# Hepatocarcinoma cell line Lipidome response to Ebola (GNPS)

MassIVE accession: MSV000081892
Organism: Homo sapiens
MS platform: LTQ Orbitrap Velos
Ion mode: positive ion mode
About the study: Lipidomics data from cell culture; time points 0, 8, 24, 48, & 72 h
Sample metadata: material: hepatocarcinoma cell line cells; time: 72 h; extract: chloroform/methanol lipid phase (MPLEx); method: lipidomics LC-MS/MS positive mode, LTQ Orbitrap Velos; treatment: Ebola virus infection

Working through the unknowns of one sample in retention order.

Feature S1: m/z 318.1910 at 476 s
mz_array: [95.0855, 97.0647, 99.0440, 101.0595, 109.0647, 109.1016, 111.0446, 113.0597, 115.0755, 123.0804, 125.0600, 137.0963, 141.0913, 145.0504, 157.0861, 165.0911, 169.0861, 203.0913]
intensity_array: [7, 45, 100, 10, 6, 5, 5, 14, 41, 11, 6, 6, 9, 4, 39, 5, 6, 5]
label: ["C7H11+", "C6H9O+", "C5H7O2+", "C5H9O2+", "C7H9O+", "C8H13+", "C6H7O2+", "C6H9O2+", "C6H11O2+", "C8H11O+", "C7H9O2+", "C9H13O+", "C8H13O2+", "C6H9O4+", "C8H13O3+", "C10H13O2+", "C9H13O3+", "C9H15O5+"]
Result: Likely formula C15H24O6 ([M+NH4]+, ion C15H28NO6+). (p = 0.87).
Structure candidates for C15H24O6 [M+NH4]+, most likely first: CC=COC1C(C2COC(C)(C)O2)OC2OC(C)(C)OC21, p=0.11; something else, p=0.89

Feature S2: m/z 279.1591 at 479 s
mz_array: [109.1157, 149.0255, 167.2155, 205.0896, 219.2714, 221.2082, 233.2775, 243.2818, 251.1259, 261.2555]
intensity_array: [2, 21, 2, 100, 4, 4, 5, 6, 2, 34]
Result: Likely formula C16H22O4 ([M+H]+, ion C16H23O4+). Some main peaks are unassigned, so the spectrum may be mixed.

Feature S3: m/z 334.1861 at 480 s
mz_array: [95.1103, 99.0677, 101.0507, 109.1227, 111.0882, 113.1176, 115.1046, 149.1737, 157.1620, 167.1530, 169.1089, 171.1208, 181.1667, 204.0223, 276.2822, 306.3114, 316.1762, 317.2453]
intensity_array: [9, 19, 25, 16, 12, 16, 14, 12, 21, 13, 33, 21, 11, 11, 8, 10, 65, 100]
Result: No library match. No confident formula. Mass differences fit H2O to 316.1762. Fragments with one fitting formula: 169.1089 C7H13N4O+.

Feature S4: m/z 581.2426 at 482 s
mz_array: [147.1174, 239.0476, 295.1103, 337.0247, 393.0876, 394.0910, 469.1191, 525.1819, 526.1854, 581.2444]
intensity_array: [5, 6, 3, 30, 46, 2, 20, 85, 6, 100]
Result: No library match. Candidate ion formulas, none certain: C30H37N4O6S+ (91% of fragment height). Mass differences fit C4H8 to 525.1819. Fragments with one fitting formula: 147.1174 C11H15+.

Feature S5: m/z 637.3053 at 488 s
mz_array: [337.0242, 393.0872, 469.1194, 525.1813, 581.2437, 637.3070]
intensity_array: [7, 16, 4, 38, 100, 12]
label: ["C11H15O8P2+", "C15H23O8P2+", "C21H27O8P2+", "C25H35O8P2+", "C29H43O8P2+", "C33H51O8P2+ (precursor)"]
Result: Best ion formula, uncertain: C33H51O8P2+. Another ion of the same compound would help confirm this. (p = 0.71)

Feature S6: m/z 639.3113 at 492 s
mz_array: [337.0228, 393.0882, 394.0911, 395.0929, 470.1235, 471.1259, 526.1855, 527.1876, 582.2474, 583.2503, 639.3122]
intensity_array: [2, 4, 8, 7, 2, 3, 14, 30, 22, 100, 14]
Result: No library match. Candidate ion formulas, none certain: C31H47N2O12+ (65% of fragment height). Mass differences fit C4H8 to 583.2503.

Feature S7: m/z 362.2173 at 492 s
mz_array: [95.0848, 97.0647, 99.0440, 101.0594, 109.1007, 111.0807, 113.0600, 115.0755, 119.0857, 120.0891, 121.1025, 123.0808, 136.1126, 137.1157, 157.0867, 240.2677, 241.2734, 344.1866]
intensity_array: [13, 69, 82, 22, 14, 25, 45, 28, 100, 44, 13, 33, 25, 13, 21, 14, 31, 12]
label: ["C7H11+", "C6H9O+", "C5H7O2+", "C5H9O2+", "C8H13+", "C7H11O+", "C6H9O2+", "C6H11O2+", "C9H11+", null, null, "C8H11O+", null, null, "C8H13O3+", null, null, null]
Result: Best ion formula, uncertain: C17H32NO7+. (p = 0.59)

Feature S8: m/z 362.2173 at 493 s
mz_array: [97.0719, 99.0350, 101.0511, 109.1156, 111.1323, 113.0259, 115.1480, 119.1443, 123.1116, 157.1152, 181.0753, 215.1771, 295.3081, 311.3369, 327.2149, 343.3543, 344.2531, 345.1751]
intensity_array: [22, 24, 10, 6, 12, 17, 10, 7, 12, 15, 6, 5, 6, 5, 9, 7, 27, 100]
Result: The ion is C17H32NO7+. A better scan would help confirm this.

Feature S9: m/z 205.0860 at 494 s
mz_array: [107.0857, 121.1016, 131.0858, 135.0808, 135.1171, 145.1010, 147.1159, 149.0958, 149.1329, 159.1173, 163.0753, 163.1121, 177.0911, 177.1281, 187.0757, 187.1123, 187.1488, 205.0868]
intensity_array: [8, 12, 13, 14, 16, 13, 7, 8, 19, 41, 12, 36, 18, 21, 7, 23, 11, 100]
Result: Best ion formula, uncertain: C12H13O3+. A better scan would help confirm this.

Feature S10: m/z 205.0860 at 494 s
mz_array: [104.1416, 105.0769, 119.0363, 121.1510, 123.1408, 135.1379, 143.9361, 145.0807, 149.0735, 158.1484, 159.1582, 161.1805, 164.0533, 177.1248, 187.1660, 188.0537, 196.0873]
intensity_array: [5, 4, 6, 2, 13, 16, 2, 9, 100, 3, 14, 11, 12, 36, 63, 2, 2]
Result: Best ion formula, uncertain: C12H13O3+. A better scan would help confirm this. Some main peaks are unassigned, so the spectrum may be mixed.

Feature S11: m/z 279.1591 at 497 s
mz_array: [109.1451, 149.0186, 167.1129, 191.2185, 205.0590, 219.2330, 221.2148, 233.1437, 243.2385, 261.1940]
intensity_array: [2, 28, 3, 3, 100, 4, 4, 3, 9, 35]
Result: The ion is C16H23O4+. A better scan would help confirm this. Some main peaks are unassigned, so the spectrum may be mixed.

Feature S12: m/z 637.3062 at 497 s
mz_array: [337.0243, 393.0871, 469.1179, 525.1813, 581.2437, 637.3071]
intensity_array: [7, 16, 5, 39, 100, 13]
label: ["C11H15O8P2+", "C15H23O8P2+", "C21H27O8P2+", "C25H35O8P2+", "C29H43O8P2+", "C33H51O8P2+ (precursor)"]
Result: Best ion formula, uncertain: C33H51O8P2+. Another ion of the same compound would help confirm this. (p = 0.63)

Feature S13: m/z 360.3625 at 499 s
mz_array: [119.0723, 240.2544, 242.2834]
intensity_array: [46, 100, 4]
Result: Best ion formula, uncertain: C25H46N+. A better scan would help confirm this. Some main peaks are unassigned, so the spectrum may be mixed.

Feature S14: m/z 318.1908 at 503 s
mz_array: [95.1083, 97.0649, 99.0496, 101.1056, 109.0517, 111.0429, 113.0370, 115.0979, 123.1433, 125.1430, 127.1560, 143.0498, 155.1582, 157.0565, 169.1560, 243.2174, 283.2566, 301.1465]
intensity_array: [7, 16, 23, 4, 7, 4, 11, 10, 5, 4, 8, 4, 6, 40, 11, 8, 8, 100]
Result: The ion is C15H28NO6+. A better scan would help confirm this. Some main peaks are unassigned, so the spectrum may be mixed.

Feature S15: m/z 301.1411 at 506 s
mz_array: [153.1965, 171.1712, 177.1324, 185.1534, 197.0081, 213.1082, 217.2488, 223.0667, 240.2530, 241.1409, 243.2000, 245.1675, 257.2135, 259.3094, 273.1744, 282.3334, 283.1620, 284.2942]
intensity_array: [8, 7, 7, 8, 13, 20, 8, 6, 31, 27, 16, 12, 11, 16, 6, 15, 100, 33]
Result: The ion is C16H22NaO4+. Another ion of the same compound would help confirm this. Some main peaks are unassigned, so the spectrum may be mixed.

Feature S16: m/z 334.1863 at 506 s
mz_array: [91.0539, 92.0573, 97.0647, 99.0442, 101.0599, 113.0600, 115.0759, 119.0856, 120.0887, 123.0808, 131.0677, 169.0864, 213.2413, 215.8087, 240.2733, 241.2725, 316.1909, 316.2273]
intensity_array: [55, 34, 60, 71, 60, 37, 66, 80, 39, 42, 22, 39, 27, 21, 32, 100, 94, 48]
label: ["C7H7+", null, "C6H9O+", "C5H7O2+", "C5H9O2+", "C6H9O2+", "C6H11O2+", "C9H11+", null, "C8H11O+", null, "C9H13O3+", null, null, null, null, null, null]
Result: Best ion formula, uncertain: C15H28NO7+. This spectrum alone may not be enough to confirm it. (p = 0.76)

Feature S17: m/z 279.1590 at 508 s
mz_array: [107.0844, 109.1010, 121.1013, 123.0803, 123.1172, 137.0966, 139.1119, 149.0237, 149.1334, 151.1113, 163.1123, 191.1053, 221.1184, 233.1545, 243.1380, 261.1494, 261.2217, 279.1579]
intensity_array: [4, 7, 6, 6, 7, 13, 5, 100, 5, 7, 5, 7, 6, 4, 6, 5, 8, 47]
label: [null, "C8H13+", "C9H13+", "C8H11O+", "C9H15+", "C9H13O+", "C9H15O+", "C8H5O3+", "C11H17+", "C10H15O+", "C11H15O+", null, "C13H17O3+", "C15H21O2+", "C16H19O2+", "C16H21O3+", null, "C16H23O4+ (precursor)"]
Result: Likely formula C16H22O4 ([M+H]+, ion C16H23O4+). Likely class: Benzene and substituted derivatives. (p = 1.00).
Structure candidates for C16H22O4 [M+H]+, most likely first: Dibutyl phthalate, CCCCOC(=O)c1ccccc1C(=O)OCCCC, p=0.30; Diisobutyl phthalate, CC(C)COC(=O)c1ccccc1C(=O)OCC(C)C, p=0.08; MEHP, CCCCC(CC)COC(=O)c1ccccc1C(=O)O, p=0.07; Octyl hydrogen phthalate, CCCCCCCCOC(=O)c1ccccc1C(=O)O, p=0.06; something else, p=0.49

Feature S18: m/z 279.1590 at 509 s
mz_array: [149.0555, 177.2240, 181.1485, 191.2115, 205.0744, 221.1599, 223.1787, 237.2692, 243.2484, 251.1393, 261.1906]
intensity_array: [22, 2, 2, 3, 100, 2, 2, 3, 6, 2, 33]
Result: The ion is C16H23O4+. A better scan would help confirm this. Some main peaks are unassigned, so the spectrum may be mixed.

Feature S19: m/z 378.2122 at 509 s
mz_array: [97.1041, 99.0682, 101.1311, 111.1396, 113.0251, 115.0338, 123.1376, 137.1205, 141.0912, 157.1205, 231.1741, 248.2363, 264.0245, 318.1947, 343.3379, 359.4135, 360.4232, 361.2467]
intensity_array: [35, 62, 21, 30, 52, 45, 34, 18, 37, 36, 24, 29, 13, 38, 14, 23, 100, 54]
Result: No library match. No confident formula. Fragments with one fitting formula: 141.0912 C8H13O2+.

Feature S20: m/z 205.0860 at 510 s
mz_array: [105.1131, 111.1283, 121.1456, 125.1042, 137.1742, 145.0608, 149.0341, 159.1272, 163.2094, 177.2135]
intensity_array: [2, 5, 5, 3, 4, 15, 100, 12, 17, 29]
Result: Best ion formula, uncertain: C12H13O3+. A better scan would help confirm this. Some main peaks are unassigned, so the spectrum may be mixed.

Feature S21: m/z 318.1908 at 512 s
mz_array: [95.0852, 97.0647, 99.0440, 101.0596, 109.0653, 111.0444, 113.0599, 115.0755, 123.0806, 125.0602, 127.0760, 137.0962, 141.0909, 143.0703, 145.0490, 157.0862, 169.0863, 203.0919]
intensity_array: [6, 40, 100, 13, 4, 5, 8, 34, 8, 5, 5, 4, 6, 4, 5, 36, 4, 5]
label: ["C7H11+", "C6H9O+", "C5H7O2+", "C5H9O2+", "C7H9O+", "C6H7O2+", "C6H9O2+", "C6H11O2+", "C8H11O+", "C7H9O2+", "C7H11O2+", null, "C8H13O2+", null, "C6H9O4+", "C8H13O3+", null, "C9H15O5+"]
Result: Likely formula C15H24O6 ([M+NH4]+, ion C15H28NO6+). (p = 0.87).
Structure candidates for C15H24O6 [M+NH4]+, most likely first: CC=COC1C(C2COC(C)(C)O2)OC2OC(C)(C)OC21, p=0.11; something else, p=0.89

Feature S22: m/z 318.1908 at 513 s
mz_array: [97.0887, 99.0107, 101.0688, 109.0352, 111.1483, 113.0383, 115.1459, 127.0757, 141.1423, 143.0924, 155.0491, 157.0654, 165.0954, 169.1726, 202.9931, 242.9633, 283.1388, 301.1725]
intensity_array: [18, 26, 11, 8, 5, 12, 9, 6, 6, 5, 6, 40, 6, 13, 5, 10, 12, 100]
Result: The ion is C15H28NO6+. A better scan would help confirm this. Some main peaks are unassigned, so the spectrum may be mixed.

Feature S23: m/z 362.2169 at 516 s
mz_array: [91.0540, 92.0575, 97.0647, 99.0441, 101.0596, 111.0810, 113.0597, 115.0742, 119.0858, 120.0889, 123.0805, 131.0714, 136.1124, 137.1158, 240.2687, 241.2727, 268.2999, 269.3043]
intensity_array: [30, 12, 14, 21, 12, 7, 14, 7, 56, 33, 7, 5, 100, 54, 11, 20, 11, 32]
label: ["C7H7+", null, "C6H9O+", "C5H7O2+", "C5H9O2+", "C7H11O+", "C6H9O2+", null, "C9H11+", null, "C8H11O+", "C6H11O3+", "C9H14N+", null, null, null, null, null]
Result: Best ion formula, uncertain: C17H32NO7+. This spectrum alone may not be enough to confirm it. (p = 0.62)

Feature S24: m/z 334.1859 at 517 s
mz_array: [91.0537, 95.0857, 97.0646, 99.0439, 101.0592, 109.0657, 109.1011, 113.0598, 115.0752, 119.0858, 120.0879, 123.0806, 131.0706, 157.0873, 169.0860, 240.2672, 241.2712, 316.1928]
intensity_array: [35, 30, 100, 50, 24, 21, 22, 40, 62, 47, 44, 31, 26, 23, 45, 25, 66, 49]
label: ["C7H7+", "C7H11+", "C6H9O+", "C5H7O2+", "C5H9O2+", "C7H9O+", "C8H13+", "C6H9O2+", "C6H11O2+", "C9H11+", null, "C8H11O+", "C6H11O3+", null, "C9H13O3+", null, null, null]
Result: Best ion formula, uncertain: C15H28NO7+. This spectrum alone may not be enough to confirm it. (p = 0.82)

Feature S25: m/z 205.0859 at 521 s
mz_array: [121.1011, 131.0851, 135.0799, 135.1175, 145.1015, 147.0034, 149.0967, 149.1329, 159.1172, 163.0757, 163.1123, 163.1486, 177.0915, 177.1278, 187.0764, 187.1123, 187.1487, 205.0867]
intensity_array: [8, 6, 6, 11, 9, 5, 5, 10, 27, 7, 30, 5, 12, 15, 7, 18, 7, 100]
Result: Best ion formula, uncertain: C12H13O3+. A better scan would help confirm this.
